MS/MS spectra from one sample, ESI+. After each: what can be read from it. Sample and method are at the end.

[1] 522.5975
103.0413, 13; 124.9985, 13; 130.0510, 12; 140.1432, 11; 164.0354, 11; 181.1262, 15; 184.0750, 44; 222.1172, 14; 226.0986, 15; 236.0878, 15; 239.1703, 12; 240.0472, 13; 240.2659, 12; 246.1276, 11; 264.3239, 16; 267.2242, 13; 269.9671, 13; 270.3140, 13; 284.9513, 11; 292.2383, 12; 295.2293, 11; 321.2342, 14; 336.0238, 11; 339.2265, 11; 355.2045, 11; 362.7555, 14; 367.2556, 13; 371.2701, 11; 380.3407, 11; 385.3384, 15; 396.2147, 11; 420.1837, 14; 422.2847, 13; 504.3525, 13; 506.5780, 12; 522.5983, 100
Small ions: 140.1432 C9H18N+. Retention 433 s.

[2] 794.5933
135.1341, 8; 139.1166, 7; 146.9826, 6; 164.9274, 6; 179.1465, 7; 184.0375, 8 C4H11NO5P+; 184.0734, 100 C5H15NO4P+; 185.0745, 15; 186.0808, 11; 195.1400, 6; 267.2646, 6; 303.2300, 7 C20H31O2+; 334.1335, 6; 339.2818, 10; 353.2798, 9 C18H42O4P+; 355.3202, 7 C22H43O3+; 472.4637, 8; 479.3411, 6; 495.4108, 19; 496.4025, 8; 510.5735, 6; 511.3847, 6; 535.4199, 8; 599.5123, 7; 605.5457, 18 C39H73O4+; 606.5494, 31; 607.5586, 10; 617.5188, 10; 630.3881, 8; 635.5325, 8; 655.5662, 10; 716.2270, 7; 735.4677, 6; 792.5841, 6; 792.6326, 6; 794.6049, 6
Best ion formula, uncertain: C42H85NO10P+. This scan alone may not settle the call. Estimated probability 0.77. Retention 476 s.

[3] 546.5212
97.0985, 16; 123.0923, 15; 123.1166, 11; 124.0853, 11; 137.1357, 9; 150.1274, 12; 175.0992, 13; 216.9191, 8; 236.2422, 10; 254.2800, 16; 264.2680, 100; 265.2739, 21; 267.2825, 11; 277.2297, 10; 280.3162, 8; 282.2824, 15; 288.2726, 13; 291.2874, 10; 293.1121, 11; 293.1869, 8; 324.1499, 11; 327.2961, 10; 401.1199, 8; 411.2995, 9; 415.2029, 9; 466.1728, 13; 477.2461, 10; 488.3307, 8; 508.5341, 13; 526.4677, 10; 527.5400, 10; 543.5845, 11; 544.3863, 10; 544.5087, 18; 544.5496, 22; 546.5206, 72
Best ion formula, uncertain: C34H69NNaO2+. This ion alone may not settle the call. Retention 730 s.

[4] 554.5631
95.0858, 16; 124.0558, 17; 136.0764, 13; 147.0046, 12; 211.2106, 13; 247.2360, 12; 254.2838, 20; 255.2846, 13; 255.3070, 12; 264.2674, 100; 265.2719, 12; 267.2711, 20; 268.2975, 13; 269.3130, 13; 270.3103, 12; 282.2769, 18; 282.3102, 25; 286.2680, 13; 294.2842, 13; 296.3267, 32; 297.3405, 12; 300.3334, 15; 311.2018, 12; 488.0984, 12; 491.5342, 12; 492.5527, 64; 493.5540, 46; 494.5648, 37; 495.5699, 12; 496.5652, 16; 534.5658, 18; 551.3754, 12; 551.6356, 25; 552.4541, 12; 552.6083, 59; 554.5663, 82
Small ions: 136.0764 C8H10NO+, 95.0858 C7H11+. Retention 697 s.

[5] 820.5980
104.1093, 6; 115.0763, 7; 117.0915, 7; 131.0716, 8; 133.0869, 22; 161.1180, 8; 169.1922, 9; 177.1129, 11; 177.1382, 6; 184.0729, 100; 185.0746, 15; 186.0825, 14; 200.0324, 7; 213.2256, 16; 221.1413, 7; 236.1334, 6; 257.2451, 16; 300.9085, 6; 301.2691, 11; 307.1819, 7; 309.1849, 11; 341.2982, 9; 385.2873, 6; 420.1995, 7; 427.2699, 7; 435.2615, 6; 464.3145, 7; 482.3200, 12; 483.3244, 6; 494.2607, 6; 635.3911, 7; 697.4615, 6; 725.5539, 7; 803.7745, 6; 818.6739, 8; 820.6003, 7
Small ions: 161.1180 C8H17O3+, 117.0915 C6H13O2+, 115.0763 C6H11O2+. Retention 407 s.

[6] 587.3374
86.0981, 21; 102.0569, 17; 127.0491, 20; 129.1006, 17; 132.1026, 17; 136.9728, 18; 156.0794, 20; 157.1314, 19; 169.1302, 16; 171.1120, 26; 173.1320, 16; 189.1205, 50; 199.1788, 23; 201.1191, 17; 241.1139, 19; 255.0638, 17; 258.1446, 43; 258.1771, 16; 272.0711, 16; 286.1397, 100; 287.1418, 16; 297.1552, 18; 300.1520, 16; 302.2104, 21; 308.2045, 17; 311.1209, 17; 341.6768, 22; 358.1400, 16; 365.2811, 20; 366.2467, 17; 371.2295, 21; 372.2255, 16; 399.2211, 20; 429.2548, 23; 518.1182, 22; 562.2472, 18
Small ions: 173.1320 C13H17+, 132.1026 C6H14NO2+. Retention 234 s.

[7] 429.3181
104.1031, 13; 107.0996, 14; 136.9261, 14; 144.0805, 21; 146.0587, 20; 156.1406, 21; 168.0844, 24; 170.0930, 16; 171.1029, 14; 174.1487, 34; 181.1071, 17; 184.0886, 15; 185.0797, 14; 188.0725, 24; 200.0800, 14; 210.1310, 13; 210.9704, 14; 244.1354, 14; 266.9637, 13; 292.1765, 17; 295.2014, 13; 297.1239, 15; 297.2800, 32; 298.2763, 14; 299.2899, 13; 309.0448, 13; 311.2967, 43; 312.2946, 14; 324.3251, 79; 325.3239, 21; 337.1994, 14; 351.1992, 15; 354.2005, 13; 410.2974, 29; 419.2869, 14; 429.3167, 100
Small ions: 144.0805 C10H10N+. Retention 420 s.

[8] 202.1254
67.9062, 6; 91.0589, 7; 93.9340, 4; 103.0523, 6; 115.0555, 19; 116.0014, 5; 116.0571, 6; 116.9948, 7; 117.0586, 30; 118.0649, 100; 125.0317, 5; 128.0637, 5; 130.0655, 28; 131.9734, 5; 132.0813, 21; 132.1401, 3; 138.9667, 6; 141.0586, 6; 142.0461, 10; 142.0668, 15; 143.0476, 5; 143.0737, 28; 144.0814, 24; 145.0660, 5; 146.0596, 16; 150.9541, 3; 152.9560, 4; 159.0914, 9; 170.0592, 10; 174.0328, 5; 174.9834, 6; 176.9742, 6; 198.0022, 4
Not annotated. Retention 81 s.

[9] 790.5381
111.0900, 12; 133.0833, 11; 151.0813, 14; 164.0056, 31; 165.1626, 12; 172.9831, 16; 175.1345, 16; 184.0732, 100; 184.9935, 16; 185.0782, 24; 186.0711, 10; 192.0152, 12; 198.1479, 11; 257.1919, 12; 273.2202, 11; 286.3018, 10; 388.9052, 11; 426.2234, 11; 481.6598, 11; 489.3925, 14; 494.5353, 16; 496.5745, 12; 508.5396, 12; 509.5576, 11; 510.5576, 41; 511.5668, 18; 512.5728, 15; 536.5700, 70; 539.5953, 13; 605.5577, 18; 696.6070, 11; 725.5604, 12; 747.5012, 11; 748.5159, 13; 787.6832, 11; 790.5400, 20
Best ion formula, uncertain: C45H77NO8P+. This scan alone may not settle the call. Retention 653 s.

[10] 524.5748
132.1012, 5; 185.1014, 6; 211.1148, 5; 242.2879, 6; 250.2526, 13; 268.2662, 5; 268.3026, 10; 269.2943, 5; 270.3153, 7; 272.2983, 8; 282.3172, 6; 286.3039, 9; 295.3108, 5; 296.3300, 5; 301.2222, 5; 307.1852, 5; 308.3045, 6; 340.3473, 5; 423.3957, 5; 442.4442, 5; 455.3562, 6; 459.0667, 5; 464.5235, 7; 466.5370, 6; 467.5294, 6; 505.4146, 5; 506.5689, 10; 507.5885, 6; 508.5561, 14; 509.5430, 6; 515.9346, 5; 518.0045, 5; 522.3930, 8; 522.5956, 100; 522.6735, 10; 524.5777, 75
Best ion formula, uncertain: C35H74NO+. This scan alone may not settle the call. Retention 641 s.

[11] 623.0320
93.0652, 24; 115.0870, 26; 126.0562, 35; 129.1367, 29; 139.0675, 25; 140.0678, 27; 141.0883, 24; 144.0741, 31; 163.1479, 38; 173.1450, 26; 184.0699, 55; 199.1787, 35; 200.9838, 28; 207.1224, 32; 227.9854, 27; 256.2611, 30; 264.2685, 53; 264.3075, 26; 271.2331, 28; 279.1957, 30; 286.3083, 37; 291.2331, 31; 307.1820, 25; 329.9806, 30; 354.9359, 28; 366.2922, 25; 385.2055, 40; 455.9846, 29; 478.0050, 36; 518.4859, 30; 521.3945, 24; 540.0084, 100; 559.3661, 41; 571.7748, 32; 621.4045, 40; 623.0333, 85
Small ions: 163.1479 C12H19+, 115.0870 C5H11N2O+. Retention 516 s.

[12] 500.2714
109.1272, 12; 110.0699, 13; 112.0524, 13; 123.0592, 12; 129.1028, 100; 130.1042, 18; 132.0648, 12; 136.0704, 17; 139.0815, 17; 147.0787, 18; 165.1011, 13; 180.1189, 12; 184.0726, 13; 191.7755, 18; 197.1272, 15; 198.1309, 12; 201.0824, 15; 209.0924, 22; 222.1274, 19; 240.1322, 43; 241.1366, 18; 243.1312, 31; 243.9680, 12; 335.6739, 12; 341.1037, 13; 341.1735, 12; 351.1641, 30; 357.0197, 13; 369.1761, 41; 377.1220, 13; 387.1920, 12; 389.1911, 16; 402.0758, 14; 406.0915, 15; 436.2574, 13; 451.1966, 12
Small ions: 132.0648 C5H10NO3+, 129.1028 C6H13N2O+. Retention 155 s.

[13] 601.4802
123.1189, 7; 124.0337, 5; 124.0862, 15; 125.0793, 7; 131.0686, 6; 147.0046, 7 C6H4NaO3+; 177.1120, 7; 191.1816, 5; 207.1742, 7 C14H23O+; 224.0739, 7; 230.8428, 7; 277.2068, 6; 277.9918, 6; 303.2321, 5 C20H31O2+; 308.3296, 7; 315.2298, 5; 321.1363, 7; 321.2386, 82 C18H34NaO3+; 322.2470, 21; 322.2920, 6; 323.2848, 6; 324.2469, 6; 351.1703, 6; 391.4457, 6; 419.9842, 6; 431.3934, 6; 441.4172, 7; 470.3930, 5; 487.4136, 5; 496.5311, 7; 502.4751, 5; 520.2837, 5; 597.0839, 5; 599.4716, 5; 599.6528, 6; 601.4817, 100 precursor
Best ion formula, uncertain: C36H66NaO5+. Estimated probability 0.61. Retention 584 s.

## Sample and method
Study organism: Pseudomonas aeruginosa group
Instrument: maXis
Health: cystic fibrosis
Setting: pH 7.5
Material: sputum culture in artificial CF medium
Title: WinCF pH Experiments
Accession: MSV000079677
